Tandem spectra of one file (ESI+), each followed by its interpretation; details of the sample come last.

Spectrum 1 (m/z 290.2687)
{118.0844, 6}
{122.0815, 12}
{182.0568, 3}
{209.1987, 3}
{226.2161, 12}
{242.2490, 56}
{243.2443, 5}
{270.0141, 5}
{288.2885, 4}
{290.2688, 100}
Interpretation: Best ion formula, uncertain: C16H36NO3+. A better scan would help confirm this. Observed at 317 s.

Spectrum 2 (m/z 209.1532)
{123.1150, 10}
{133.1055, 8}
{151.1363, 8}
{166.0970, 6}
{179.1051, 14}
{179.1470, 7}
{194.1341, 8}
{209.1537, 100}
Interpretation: Ion formula C13H21O2+; adduct and structure open. A better scan would help confirm this. Observed at 319 s.

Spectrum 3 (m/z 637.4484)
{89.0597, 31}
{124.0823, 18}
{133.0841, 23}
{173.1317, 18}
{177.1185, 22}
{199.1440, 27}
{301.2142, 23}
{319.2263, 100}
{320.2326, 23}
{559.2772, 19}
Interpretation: Best ion formula, uncertain: C40H61O6+. Observed at 320 s.

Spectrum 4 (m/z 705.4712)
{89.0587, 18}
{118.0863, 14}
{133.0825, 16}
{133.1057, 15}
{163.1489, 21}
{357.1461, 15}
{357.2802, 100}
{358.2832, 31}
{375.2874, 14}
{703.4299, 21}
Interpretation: By mass alone: 118.0863 C5H12NO2+, 89.0587 C4H9O2+. Possible markers: 89.0587 (polyethylene glycol unit). Formula: undetermined. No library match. Observed at 322 s.

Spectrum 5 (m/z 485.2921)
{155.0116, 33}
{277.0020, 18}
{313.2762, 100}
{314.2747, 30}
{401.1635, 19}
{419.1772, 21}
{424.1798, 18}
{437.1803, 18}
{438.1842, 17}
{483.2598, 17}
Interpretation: Best ion formula, uncertain: C26H45O6S+. Some main peaks are unassigned, so the spectrum may be mixed. Observed at 331 s.

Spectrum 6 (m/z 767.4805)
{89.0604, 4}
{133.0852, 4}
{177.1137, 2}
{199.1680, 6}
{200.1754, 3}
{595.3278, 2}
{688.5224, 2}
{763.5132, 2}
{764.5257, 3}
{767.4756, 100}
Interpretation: Best ion formula, uncertain: C36H72NaO15+. A better scan would help confirm this. Observed at 338 s.

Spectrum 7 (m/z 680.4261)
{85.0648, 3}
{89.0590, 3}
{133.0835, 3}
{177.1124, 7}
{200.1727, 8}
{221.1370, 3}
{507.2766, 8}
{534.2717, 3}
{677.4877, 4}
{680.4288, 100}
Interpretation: By mass alone: 89.0590 C4H9O2+, 85.0648 C5H9O+. Possible markers: 89.0590 (polyethylene glycol unit). Formula: undetermined. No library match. Observed at 338 s.

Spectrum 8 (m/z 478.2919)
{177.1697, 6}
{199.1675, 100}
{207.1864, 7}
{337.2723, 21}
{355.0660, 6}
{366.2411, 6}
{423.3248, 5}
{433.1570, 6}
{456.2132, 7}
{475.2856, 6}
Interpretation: Best ion formula, uncertain: C23H45NO7P+. Class: Glycerophospholipids. (p = 0.58). Observed at 339 s.
Fragment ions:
  366.2411 C17H37NO5P+
  337.2723 C21H37O3+
  199.1675 C12H23O2+

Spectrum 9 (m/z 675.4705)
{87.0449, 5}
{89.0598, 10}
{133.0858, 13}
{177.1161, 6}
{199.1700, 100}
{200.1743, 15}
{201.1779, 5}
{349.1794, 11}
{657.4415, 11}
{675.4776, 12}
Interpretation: Best ion formula, uncertain: C32H68NO13+. What was isolated is the M+1 isotope of that ion. (p = 0.70). Observed at 339 s.

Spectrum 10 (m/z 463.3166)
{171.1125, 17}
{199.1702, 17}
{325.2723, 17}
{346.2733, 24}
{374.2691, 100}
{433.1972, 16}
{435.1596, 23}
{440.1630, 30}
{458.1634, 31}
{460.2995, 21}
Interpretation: Best ion formula, uncertain: C26H43N2O5+. Observed at 339 s.

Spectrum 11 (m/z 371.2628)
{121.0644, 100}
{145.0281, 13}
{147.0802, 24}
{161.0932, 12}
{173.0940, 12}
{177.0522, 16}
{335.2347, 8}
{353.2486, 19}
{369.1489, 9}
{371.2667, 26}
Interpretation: Formula candidates: C21H39O3S+ (45% of fragment height). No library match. Observed at 339 s.

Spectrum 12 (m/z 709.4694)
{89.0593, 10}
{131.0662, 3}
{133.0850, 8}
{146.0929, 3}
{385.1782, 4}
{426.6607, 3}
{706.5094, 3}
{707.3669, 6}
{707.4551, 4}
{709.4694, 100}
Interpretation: Best ion formula, uncertain: C34H70NaO13+. Another ion of the same compound would help confirm this. Observed at 351 s.

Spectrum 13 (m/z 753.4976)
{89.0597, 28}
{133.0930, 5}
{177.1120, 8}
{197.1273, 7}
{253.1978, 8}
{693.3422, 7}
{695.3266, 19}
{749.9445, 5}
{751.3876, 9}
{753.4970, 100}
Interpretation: Best ion formula, uncertain: C36H74NaO14+. Another ion of the same compound would help confirm this. Observed at 351 s.

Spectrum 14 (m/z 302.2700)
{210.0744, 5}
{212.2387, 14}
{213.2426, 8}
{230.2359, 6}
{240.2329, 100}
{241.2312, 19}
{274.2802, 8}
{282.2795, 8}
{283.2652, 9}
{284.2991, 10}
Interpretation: C17H36NO3+; most likely C17H35NO3 as [M+H]+. No structure assigned. A better scan would help confirm this. (p = 0.85). Observed at 357 s.
Fragment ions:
  240.2329 C15H30NO+ (loss of C2H6O2)

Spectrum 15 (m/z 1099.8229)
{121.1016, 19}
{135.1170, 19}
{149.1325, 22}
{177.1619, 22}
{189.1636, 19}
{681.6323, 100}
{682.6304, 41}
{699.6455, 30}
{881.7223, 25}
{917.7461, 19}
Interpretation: By mass alone: 149.1325 C11H17+, 135.1170 C10H15+, 121.1016 C9H13+. Formula: undetermined. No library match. Observed at 363 s.

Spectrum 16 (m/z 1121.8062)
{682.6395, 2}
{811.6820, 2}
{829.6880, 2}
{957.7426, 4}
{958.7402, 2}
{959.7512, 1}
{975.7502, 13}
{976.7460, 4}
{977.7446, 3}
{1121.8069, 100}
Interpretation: Mass differences fit C6H10O4 to 975.7502. Formula: undetermined. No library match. Observed at 365 s.

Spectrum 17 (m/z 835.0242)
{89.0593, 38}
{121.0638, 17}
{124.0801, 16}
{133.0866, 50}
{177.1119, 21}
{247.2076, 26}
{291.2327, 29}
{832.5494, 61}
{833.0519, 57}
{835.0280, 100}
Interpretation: By mass alone: 89.0593 C4H9O2+. Possible markers: 89.0593 (polyethylene glycol unit). Formula: undetermined. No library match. Observed at 370 s.

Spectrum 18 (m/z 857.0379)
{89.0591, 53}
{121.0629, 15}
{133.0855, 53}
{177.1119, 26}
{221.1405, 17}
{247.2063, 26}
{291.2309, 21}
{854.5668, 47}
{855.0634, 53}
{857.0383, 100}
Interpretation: By mass alone: 89.0591 C4H9O2+. Possible markers: 89.0591 (polyethylene glycol unit). Formula: undetermined. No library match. Observed at 370 s.

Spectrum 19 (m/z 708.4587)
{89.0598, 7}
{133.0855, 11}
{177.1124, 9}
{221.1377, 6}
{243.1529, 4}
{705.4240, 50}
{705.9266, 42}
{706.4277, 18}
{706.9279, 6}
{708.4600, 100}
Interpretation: By mass alone: 89.0598 C4H9O2+. Formula: undetermined. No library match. Observed at 374 s.

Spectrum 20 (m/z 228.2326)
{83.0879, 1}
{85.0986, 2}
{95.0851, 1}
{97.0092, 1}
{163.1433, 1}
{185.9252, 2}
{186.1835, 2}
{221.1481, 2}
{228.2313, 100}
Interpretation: Best ion formula, uncertain: C14H30NO+. Observed at 375 s.

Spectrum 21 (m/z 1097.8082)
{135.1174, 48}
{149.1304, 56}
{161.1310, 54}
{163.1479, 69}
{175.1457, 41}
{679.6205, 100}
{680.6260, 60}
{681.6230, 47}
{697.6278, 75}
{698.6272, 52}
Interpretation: By mass alone: 163.1479 C12H19+, 135.1174 C10H15+. Formula: undetermined. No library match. Observed at 381 s.

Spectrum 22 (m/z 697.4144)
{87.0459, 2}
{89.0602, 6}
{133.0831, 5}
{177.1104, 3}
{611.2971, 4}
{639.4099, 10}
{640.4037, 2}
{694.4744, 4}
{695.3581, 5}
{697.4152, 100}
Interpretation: Best ion formula, uncertain: C35H62NaO12+. Another ion of the same compound would help confirm this. Observed at 383 s.

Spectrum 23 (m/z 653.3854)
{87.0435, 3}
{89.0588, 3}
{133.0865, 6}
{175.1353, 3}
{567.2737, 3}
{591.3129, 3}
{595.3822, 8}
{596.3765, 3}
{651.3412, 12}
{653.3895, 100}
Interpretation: Best ion formula, uncertain: C33H58NaO11+. Another ion of the same compound would help confirm this. Observed at 384 s.

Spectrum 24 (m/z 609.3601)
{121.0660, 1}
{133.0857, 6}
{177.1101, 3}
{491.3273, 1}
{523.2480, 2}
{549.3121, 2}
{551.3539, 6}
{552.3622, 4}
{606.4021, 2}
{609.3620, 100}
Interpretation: Best ion formula, uncertain: C31H54NaO10+. Another ion of the same compound would help confirm this. Observed at 384 s.

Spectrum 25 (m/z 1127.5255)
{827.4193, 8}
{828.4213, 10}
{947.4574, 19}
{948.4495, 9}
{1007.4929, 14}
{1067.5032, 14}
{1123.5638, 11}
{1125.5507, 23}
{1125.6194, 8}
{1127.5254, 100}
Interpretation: Mass differences fit C2H4O2 to 1067.5032, C6H12O6 to 947.4574. Formula: undetermined. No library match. Observed at 391 s.

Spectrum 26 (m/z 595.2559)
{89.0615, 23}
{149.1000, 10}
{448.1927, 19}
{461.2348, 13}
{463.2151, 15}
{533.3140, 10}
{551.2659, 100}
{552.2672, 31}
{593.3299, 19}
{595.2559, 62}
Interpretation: Mass differences fit CO2 to 551.2659, C5H8O4 to 463.2151. Formula: undetermined. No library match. Observed at 391 s.

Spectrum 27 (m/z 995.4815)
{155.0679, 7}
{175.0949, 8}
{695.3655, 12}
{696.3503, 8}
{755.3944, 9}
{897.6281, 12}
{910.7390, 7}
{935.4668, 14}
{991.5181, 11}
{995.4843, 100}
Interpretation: Best ion formula, uncertain: C48H76NaO20+. (p = 0.83). Observed at 392 s.
Fragment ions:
  995.4843 C48H76NaO20+ precursor
  935.4668 C48H71O18+ (loss of H5NaO2)
  755.3944 C40H60NaO12+
  175.0949 C8H15O4+
  155.0679 C6H12NaO3+

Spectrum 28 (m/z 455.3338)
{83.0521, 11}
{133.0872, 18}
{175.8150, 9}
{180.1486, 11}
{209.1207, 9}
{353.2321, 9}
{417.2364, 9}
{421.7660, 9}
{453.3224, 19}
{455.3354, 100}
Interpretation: Best ion formula, uncertain: C24H48NaO6+. The call may need more than this one scan. Observed at 393 s.

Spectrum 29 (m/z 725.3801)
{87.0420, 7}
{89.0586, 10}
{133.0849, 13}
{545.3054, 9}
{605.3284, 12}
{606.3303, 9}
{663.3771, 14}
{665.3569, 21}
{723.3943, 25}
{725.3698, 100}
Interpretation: Mass differences fit C2H4O2 to 665.3569. By mass alone: 89.0586 C4H9O2+. Possible markers: 89.0586 (polyethylene glycol unit). Formula: undetermined. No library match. Observed at 394 s.

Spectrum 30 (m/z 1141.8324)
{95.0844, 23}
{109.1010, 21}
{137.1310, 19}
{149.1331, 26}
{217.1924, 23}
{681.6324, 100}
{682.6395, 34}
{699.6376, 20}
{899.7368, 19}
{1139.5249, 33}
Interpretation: By mass alone: 109.1010 C8H13+. Formula: undetermined. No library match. Observed at 395 s.

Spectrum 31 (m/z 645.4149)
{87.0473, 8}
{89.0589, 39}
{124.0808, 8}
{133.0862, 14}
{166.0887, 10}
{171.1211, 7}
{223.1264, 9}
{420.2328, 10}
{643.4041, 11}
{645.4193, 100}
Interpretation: By mass alone: 89.0589 C4H9O2+. Possible markers: 89.0589 (polyethylene glycol unit). Formula: undetermined. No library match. Observed at 398 s.

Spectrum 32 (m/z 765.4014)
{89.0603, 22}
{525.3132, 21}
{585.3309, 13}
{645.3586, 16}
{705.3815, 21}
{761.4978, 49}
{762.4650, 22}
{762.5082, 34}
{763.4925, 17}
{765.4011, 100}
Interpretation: Mass differences fit C2H4O2 to 705.3815. By mass alone: 89.0603 C4H9O2+. Possible markers: 89.0603 (polyethylene glycol unit). Formula: undetermined. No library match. Observed at 401 s.

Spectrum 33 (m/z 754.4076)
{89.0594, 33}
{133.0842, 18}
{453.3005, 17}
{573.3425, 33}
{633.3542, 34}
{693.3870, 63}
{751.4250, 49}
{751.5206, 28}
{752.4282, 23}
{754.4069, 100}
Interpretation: By mass alone: 89.0594 C4H9O2+. Possible markers: 89.0594 (polyethylene glycol unit). Formula: undetermined. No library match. Observed at 404 s.

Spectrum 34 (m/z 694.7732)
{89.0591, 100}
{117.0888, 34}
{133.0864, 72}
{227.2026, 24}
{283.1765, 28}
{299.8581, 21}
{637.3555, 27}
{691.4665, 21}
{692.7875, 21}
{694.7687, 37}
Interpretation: By mass alone: 89.0591 C4H9O2+. Possible markers: 89.0591 (polyethylene glycol unit). Formula: undetermined. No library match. Observed at 404 s.

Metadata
Source: Homo sapiens
Instrument: maXis
Study design: Untargeted LC-MS/MS metabolomics of fecal swab samples from a large citizen-science human gut cohort.
Extract: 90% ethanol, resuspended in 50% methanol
Material: feces
Clinical group: unhealthy (not otherwise specified)
Title: AmericanGut3K dataset
Repository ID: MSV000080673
